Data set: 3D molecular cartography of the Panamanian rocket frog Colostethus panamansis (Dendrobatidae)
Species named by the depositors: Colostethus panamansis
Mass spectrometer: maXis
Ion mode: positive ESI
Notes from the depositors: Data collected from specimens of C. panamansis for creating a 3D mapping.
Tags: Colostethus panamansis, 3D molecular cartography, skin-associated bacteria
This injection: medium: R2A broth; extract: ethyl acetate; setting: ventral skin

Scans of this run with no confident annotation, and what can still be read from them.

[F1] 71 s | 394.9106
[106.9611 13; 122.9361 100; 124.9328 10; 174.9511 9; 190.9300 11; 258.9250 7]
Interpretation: Reads as inorganic or metal-containing ion.

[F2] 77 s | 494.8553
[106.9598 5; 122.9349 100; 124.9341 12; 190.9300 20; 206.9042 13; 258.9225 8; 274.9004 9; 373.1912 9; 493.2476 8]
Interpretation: Reads as inorganic or metal-containing ion.

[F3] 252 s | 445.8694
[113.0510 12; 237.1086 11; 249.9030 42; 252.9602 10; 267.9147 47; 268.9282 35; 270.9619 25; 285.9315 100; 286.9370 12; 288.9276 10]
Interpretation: Reads as inorganic or metal-containing ion. This scan alone may not settle the call.

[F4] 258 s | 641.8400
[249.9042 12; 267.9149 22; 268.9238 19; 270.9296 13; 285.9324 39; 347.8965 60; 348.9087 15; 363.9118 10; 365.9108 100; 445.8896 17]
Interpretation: Reads as inorganic or metal-containing ion.

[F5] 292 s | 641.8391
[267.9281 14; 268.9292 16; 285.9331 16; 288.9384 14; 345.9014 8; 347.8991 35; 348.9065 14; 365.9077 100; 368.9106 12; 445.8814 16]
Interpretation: Reads as inorganic or metal-containing ion. This scan alone may not settle the call.

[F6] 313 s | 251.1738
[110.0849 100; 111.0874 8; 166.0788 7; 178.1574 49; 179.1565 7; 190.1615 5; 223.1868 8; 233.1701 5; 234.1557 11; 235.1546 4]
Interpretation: Tentative formulas, best first: C14H23N2O2+ (score 0.44, explains 47%).

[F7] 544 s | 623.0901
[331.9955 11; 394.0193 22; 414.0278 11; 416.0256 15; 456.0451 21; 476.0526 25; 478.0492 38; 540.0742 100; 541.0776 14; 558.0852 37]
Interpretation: Tentative formulas, best first: C18H29N2O18P2+ (score 0.08, explains 100%).

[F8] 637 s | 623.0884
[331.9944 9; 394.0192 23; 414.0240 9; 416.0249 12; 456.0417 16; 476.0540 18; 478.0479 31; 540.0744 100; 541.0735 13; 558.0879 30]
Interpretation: Tentative formulas, best first: C18H29N2O18P2+ (score 0.09, explains 100%).
